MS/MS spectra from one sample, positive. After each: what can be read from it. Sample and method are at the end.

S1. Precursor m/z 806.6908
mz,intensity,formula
806.6802,100,C49H92NO7+ (precursor)
746.5880,18,
623.5006,9,
563.4653,14,C35H63O5+
561.4531,8,C35H61O5+
547.4730,14,C35H63O4+
535.4380,36,C33H59O5+
521.4548,12,C33H61O4+
507.4022,9,
195.0363,11,
Call: Tentative composition C49H92NO7+. Retention 516 s.

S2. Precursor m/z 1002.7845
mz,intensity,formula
1002.7910,100,C56H108NO13+ (precursor)
984.8038,16,
984.7614,60,
944.7098,11,C52H98NO13+ loss of C4H10
808.6350,18,
808.5782,36,C42H82NO13+
711.6270,18,
660.6644,73,C44H86NO2+
642.6567,11,C44H84NO+
292.2976,8,
Call: Likely formula C56H107NO13 ([M+H]+, ion C56H108NO13+). Retention 519 s.

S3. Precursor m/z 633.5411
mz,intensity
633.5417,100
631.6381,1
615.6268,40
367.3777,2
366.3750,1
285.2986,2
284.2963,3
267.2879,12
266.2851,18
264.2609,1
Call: Tentative composition C38H74NaO5+. This ion alone may not settle the call. Retention 520 s.

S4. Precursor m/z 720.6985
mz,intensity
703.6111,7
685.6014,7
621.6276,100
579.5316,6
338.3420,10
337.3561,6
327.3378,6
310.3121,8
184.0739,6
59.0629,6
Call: Ranked ion formulas (unconfirmed): C45H90N3O3+ (63% of fragment height). Retention 523 s.

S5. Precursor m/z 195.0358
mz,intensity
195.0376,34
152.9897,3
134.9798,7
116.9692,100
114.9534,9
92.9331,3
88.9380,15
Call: Reads as inorganic or metal-containing ion. Retention 524 s.

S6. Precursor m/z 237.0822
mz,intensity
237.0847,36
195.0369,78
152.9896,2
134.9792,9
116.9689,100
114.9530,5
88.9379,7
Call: Likely calcium adduct ion: CaC8H21O3S+. Retention 525 s.

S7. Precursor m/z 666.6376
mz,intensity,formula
648.6285,63,C42H82NO3+ loss of H2O
631.5653,100,
630.6194,19,C42H80NO2+ loss of 2 H2O
621.6285,29,
369.3379,9,C23H45O3+
367.3206,21,C23H43O3+
365.3050,8,C23H41O3+
341.3050,19,C21H41O3+
339.2894,32,C21H39O3+
264.2696,19,C18H34N+
Call: Tentative composition C42H84NO4+. Retention 525 s.

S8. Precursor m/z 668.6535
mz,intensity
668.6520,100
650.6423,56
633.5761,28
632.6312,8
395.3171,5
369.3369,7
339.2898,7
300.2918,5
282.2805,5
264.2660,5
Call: Neutral losses: H2O to 650.6423, 2 H2O to 632.6312. Retention 525 s.

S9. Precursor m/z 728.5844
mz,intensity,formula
728.5791,100,C45H78NO6+ (precursor)
711.5650,8,
670.6208,4,
646.6100,2,
575.5026,94,C37H67O4+
457.3313,54,C29H45O4+
429.3003,49,C27H41O4+
383.3318,6,C27H43O+
369.3503,3,
119.0489,7,C8H7O+
Call: Tentative composition C45H78NO6+. Retention 525 s.

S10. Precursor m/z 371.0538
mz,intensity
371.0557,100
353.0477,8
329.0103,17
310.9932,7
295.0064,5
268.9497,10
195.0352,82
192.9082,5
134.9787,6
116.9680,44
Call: Reads as metal adduct ion. Retention 530 s.

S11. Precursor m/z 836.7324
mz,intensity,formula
819.7035,22,
801.6925,44,
575.5027,21,C37H67O4+
573.4893,9,
565.4777,7,
549.4863,21,C35H65O4+
547.4723,100,C35H63O4+
545.4575,9,
521.4572,14,C33H61O4+
519.4429,16,C33H59O4+
Call: Tentative composition C51H98NO7+. Retention 531 s.

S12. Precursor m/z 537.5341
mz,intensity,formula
537.5353,100,C34H69N2O2+ (precursor)
327.3362,3,C20H43N2O+
310.3104,11,C20H40NO+
309.3265,3,C20H41N2+
299.3047,15,C18H39N2O+
282.2793,51,C18H36NO+
281.2957,15,C18H37N2+
271.2764,3,C16H35N2O+
254.2465,9,
253.2631,4,C16H33N2+
Call: Likely formula C34H68N2O2 ([M+H]+, ion C34H69N2O2+). Class: Fatty Acyls. Retention 533 s.
Chance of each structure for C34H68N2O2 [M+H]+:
- 0.30 N-[2-(hexadecanoylamino)ethyl]hexadecanamide, CCCCCCCCCCCCCCCC(=O)NCCNC(=O)CCCCCCCCCCCCCCC
- 0.04 CCCCCCCCCCCCCCCCCC(=O)NCCNC(=O)CCCCCCCCCCCCC (in silico)
- 0.66 none of these

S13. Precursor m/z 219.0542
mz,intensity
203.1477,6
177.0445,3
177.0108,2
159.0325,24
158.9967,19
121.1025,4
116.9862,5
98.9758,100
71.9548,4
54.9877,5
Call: Reads as metal adduct ion. Retention 535 s.

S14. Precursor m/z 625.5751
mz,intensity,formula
625.5722,11,C39H77O5+ (precursor)
608.6301,11,
607.5681,100,C39H75O4+ loss of H2O
590.5170,12,
538.5347,16,
369.3337,15,
341.3087,23,
313.2736,13,C19H37O3+
237.0853,14,
59.0638,10,
Call: Tentative composition C39H77O5+. Retention 535 s.

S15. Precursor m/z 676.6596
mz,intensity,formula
676.6600,25,C44H86NO3+ (precursor)
658.6505,100,C44H84NO2+ loss of H2O
640.6405,14,C44H82NO+ loss of 2 H2O
628.6372,4,
310.3121,7,C20H40NO+
292.3010,40,C20H38N+
280.3010,4,
264.2695,12,C18H34N+
Call: A weak lead: Cer 44:2;O2, C44H85NO3, [M+H]+. Retention 536 s.

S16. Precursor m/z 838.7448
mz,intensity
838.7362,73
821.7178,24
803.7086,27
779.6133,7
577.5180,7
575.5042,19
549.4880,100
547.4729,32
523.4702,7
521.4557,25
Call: Neutral losses: NH3 to 821.7178, H2O + NH3 to 803.7086. Retention 541 s.

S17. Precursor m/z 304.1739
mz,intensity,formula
287.1541,11,
199.1680,2,
113.0610,100,C6H9O2+
69.0346,5,C4H5O+
Call: Tentatively C=C(C)C(=O)OCCOCCOCCOC(=O)C(=C)C or a related isomer (C14H22O6, [M+NH4]+). Retention 550 s.
Chance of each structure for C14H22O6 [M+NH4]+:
- 0.47 C=C(C)C(=O)OCCOCCOCCOC(=O)C(=C)C
- 0.53 none of these

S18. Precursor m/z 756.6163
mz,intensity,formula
756.6110,100,C47H82NO6+ (precursor)
697.4700,9,
674.6488,3,
615.5435,11,
603.5337,95,C39H71O4+
457.3304,92,C29H45O4+
429.2881,3,
383.3367,5,
184.0727,9,
119.0501,4,C8H7O+
Call: Likely formula C47H78O6 ([M+NH4]+, ion C47H82NO6+). Retention 550 s.
Chance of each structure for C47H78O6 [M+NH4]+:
- 0.07 CCCCCCCCC=CCCCCCCCC(=O)OCC(COC(=O)c1ccccc1C)OC(=O)CCCCCCCC=CCCCCCCCC (in silico)
- 0.03 CCCCCCCCC=CCCCCCCCC(=O)OCC(COC(=O)CCCCCCCC=CCCCCCCCC)OC(=O)Cc1ccccc1 (in silico)
- 0.03 CCCCCCCCC=CCCCCCCCC(=O)OCC(COC(=O)Cc1ccccc1)OC(=O)CCCCCCCC=CCCCCCCCC (in silico)
- 0.03 CCCCCCCCC=CCCCCCCCC(=O)OCC(COC(=O)c1ccc(C)cc1)OC(=O)CCCCCCCC=CCCCCCCCC (in silico)
- 0.84 none of these

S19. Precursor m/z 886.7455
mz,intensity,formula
886.7471,100,C55H100NO7+ (precursor)
869.7206,13,C55H97O7+ loss of NH3
851.7116,57,C55H95O6+ loss of H2O + NH3
615.4984,9,C39H67O5+
603.5356,24,C39H71O4+
601.5186,8,C39H69O4+
589.4838,13,C37H65O5+
587.4683,13,C37H63O5+
575.5051,26,C37H67O4+
563.4667,15,C35H63O5+
Call: Tentative composition C55H100NO7+. Retention 551 s.

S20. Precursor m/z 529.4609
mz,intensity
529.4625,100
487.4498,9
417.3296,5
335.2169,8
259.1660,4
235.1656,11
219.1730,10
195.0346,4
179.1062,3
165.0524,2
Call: Neutral losses: C2H2O to 487.4498. Retention 553 s.

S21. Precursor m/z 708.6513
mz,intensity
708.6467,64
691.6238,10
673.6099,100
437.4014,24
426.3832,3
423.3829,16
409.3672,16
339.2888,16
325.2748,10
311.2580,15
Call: Ion formula C44H86NO5+; adduct and structure open. Retention 553 s.

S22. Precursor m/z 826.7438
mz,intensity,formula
809.7243,27,C50H97O7+ loss of NH3
791.7100,20,C50H95O6+ loss of H2O + NH3
565.5170,11,C36H69O4+
563.5013,16,
551.5018,25,C35H67O4+
549.4865,51,
537.4869,100,C34H65O4+
535.4693,60,
523.4693,13,
521.4571,14,
Call: Tentative composition C50H100NO7+. Retention 553 s.

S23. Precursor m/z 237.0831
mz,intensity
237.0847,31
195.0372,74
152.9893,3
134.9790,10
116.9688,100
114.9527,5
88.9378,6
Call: Likely calcium adduct ion: CaC8H21O3S+. Retention 555 s.

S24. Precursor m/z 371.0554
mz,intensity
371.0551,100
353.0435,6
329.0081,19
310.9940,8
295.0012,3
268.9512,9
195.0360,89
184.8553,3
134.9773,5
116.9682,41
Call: Reads as metal adduct ion. Retention 558 s.

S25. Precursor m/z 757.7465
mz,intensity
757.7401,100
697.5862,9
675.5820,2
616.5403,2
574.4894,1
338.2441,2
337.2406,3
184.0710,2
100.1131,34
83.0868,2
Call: Low-mass fragments fit 100.1131 C6H14N+, 83.0868 C6H11+. Retention 559 s.

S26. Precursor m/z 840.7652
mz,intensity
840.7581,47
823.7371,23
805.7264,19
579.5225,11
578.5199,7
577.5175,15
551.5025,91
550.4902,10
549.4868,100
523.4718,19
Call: Neutral losses: NH3 to 823.7371, H2O + NH3 to 805.7264. Retention 559 s.

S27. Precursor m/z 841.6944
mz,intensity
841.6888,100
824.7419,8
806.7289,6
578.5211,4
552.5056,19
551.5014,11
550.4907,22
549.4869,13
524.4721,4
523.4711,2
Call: Tentative composition C51H94NaO7+. This ion alone may not settle the call. Retention 559 s.

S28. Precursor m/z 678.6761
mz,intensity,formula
678.6747,22,C44H88NO3+ (precursor)
660.6630,100,C44H86NO2+ loss of H2O
643.6371,21,C44H83O2+ loss of H2O + NH3
642.6517,15,
630.6525,3,
310.3101,7,C20H40NO+
292.3001,40,C20H38N+
280.3000,4,
264.2687,12,C18H34N+
Call: A weak lead: Cer 44:1;O2, C44H87NO3, [M+H]+. Retention 561 s.

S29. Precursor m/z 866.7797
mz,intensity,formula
866.7744,47,C53H104NO7+ (precursor)
849.7516,24,C53H101O7+ loss of NH3
831.7412,38,C53H99O6+ loss of H2O + NH3
603.5338,7,
593.5046,6,
579.5243,5,
577.5178,100,C37H69O4+
575.5027,64,
551.5018,15,C35H67O4+
549.4866,93,C35H65O4+
Call: Likely formula C53H100O7 ([M+NH4]+, ion C53H104NO7+). Retention 562 s.

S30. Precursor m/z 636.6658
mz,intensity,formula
636.6649,100,C42H86NO2+ (precursor)
634.6240,1,
618.6545,31,C42H84NO+ loss of H2O
601.5186,2,
537.5363,3,
368.3891,9,C24H50NO+
339.2909,1,
313.2734,1,
286.3105,4,C18H40NO+
268.3004,25,C18H38N+
Call: Tentatively N-[(2S,3R)-3-hydroxyoctadecan-2-yl]tetracosanamide, CCCCCCCCCCCCCCCCCCCCCCCC(=O)NC(C)C(O)CCCCCCCCCCCCCCC or a related isomer (C42H85NO2, [M+H]+). Retention 564 s.
Chance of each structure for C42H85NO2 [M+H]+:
- 0.53 N-[(2S,3R)-3-hydroxyoctadecan-2-yl]tetracosanamide, CCCCCCCCCCCCCCCCCCCCCCCC(=O)NC(C)C(O)CCCCCCCCCCCCCCC
- 0.05 N-(1-hydroxyoctadecan-2-yl)tetracosanamide, CCCCCCCCCCCCCCCCCCCCCCCC(=O)NC(CO)CCCCCCCCCCCCCCCC
- 0.42 none of these

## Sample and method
Source: Homo sapiens
Method: positive mode QTOF
Strain: Huh-7
Material: cultured liver cells
Project: Metabolomics Workbench ST000665 - GNPS - Nonalcoholic fatty liver disease (NAFLD) Studies
